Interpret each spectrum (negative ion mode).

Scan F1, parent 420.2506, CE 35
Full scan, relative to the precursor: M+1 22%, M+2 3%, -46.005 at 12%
284.267 : 3
374.245 : 100 = C21H32N3O3- loss of CH2O2
391.243 : 4
Interpretation: Tentative composition C22H34N3O5-. Observed at 593 s.

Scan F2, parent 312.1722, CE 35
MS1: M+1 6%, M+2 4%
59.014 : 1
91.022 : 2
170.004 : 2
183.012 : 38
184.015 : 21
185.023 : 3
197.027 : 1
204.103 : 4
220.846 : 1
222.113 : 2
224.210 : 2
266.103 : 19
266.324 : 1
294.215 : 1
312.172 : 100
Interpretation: Ion formula C17H27O3S-; adduct and structure open. What was isolated is the M+1 isotope of that ion. Observed at 597 s.

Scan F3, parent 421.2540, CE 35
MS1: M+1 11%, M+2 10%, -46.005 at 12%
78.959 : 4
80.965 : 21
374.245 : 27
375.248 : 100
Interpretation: Ion formula C22H34N3O5-; adduct and structure open. What was isolated is the M+1 isotope of that ion. Observed at 595 s.

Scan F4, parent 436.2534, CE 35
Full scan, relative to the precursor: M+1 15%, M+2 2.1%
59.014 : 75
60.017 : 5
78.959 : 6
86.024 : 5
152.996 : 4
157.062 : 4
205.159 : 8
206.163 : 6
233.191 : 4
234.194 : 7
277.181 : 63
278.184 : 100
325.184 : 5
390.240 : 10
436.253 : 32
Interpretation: Likely formula C23H36N2O6 ([M-H]-, ion C23H35N2O6-). Class: Carboxylic acids and derivatives. What was isolated is the M+1 isotope of that ion. Observed at 593 s.

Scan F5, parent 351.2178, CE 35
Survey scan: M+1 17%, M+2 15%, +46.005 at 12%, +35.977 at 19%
59.013 : 100 = C2H3O2-
71.014 : 28 = C3H3O2-
80.891 : 21
81.921 : 22
96.960 : 26
109.029 : 17 = C6H5O2-
152.020 : 26
155.071 : 18 = C8H11O3-
305.239 : 49
351.217 : 41 = C20H31O5- (precursor)
Interpretation: Tentative composition C20H31O5-. Observed at 593 s.

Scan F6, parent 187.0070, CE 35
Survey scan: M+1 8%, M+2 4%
79.957 : 23
80.965 : 5 = HO3S-
107.050 : 100 = C7H7O- from *Oc1ccc(C)cc1
187.007 : 20 = C7H7O4S- (precursor)
Interpretation: Likely p-Cresol sulfate, Cc1ccc(OS(=O)(=O)O)cc1 (C7H8O4S, [M-H]-). Class: Organic sulfuric acids and derivatives. Observed at 595 s.
Structure candidates for C7H8O4S [M-H]-, most likely first: p-Cresol sulfate, Cc1ccc(OS(=O)(=O)O)cc1 (74%); o-cresol sulfate, Cc1ccccc1OS(=O)(=O)O (5%); not listed (21%)

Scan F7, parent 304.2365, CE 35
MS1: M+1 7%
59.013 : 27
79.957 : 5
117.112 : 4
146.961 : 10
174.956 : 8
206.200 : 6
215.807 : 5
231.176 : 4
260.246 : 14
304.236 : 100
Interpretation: Ion formula C20H31O2-; adduct and structure open. What was isolated is the M+1 isotope of that ion. Observed at 592 s.

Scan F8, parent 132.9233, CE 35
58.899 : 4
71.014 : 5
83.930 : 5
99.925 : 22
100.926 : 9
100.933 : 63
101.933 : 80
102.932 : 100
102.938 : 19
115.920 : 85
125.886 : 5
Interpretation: Likely inorganic or metal-containing ion. Observed at 591 s.

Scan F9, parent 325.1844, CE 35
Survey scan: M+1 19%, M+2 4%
170.004 : 2
183.012 : 45 = C8H7O3S-
184.020 : 6 = C8H8O3S-•
197.027 : 2 = C9H9O3S-
283.264 : 2
325.184 : 100 = C18H29O3S- (precursor)
Interpretation: [M-H]- of C18H30O3S; a weak lead is 4-dodecan-6-ylbenzenesulfonic acid, CCCCCCC(CCCCC)c1ccc(S(=O)(=O)O)cc1 or something close to it. Observed at 593 s.
Structure candidates for C18H30O3S [M-H]-, most likely first: 4-dodecan-3-ylbenzenesulfonic acid, CCCCCCCCCC(CC)c1ccc(S(=O)(=O)O)cc1 (30%); 4-dodecan-2-ylbenzenesulfonic acid, CCCCCCCCCCC(C)c1ccc(S(=O)(=O)O)cc1 (9%); 4-dodecan-6-ylbenzenesulfonic acid, CCCCCCC(CCCCC)c1ccc(S(=O)(=O)O)cc1 (3%); 4-(4,6,8-trimethylnonan-3-yl)benzenesulfonic acid, CCC(c1ccc(S(=O)(=O)O)cc1)C(C)CC(C)CC(C)C (3%); not listed (55%)

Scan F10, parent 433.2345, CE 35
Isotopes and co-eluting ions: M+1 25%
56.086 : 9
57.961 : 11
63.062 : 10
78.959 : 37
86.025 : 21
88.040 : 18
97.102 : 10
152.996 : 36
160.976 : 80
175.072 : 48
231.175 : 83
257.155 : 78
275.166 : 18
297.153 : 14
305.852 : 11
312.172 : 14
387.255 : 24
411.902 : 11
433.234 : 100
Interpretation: No annotation. Observed at 597 s.

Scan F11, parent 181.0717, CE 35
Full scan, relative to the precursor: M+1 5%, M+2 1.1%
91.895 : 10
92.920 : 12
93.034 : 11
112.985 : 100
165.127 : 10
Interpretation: Tentative composition C6H13O6-. Some main peaks are unassigned, so the spectrum may be mixed. Observed at 594 s.

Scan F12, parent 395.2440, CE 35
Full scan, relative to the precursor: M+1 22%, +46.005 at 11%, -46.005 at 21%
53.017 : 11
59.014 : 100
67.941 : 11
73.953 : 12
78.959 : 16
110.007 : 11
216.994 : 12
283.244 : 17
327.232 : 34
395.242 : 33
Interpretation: Ion formula C22H35O6-; adduct and structure open. This scan alone may not settle the call. Observed at 591 s.

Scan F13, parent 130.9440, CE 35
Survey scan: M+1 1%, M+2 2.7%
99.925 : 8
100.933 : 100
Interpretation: Likely inorganic or metal-containing ion. Observed at 596 s.

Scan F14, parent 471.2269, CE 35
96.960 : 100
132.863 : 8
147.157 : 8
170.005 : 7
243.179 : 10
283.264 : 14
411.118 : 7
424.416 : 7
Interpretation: Ion formula C23H36ClN2O6-; adduct and structure open. This scan alone may not settle the call. Some main peaks are unassigned, so the spectrum may be mixed. The spectrum may be mixed. Observed at 595 s.

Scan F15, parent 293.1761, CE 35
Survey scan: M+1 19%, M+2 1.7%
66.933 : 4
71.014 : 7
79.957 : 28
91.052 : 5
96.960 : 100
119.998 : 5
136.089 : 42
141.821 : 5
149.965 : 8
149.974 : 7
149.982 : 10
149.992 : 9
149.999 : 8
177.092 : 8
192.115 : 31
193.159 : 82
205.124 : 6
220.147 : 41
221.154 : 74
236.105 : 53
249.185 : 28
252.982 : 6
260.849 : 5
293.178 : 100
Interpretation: Losses from the precursor: CO2 to 249.185. Observed at 596 s.

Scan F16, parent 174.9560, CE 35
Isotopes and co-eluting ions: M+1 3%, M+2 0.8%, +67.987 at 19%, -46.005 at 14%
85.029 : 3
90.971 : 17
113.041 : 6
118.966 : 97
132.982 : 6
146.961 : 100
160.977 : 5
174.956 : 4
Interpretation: Likely calcium adduct ion: CaC3H3O6-. Observed at 594 s.

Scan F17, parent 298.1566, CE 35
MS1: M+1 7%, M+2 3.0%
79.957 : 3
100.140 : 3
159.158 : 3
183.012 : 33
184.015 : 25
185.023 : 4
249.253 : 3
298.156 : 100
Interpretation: Likely formula C16H26O3S ([M-H]-, ion C16H25O3S-). What was isolated is the M+1 isotope of that ion. Observed at 595 s.

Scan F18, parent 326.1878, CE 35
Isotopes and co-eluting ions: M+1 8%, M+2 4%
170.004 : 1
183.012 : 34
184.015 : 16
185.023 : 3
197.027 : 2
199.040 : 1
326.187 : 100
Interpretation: Likely formula C18H30O3S ([M-H]-, ion C18H29O3S-). Class: Benzene and substituted derivatives. What was isolated is the M+1 isotope of that ion. Observed at 593 s.

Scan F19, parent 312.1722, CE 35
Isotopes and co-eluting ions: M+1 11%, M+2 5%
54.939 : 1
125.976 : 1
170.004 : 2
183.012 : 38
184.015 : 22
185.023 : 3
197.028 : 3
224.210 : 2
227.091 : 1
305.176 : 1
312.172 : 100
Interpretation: Likely formula C17H28O3S ([M-H]-, ion C17H27O3S-). Class: Benzene and substituted derivatives. What was isolated is the M+1 isotope of that ion. Observed at 592 s.

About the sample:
Organism: Homo sapiens
MS platform: Thermo Fusion Tribrid Orbitrap
Clinical group: ulcerative colitis
Treatment: before FMT-AID
Material: colon biopsy
Run details: chromatography: Reversed phase; ACQUITY UPLC CSH C18 (100 x 1 mm, 1.7 um); factor: Pre-FMT
Data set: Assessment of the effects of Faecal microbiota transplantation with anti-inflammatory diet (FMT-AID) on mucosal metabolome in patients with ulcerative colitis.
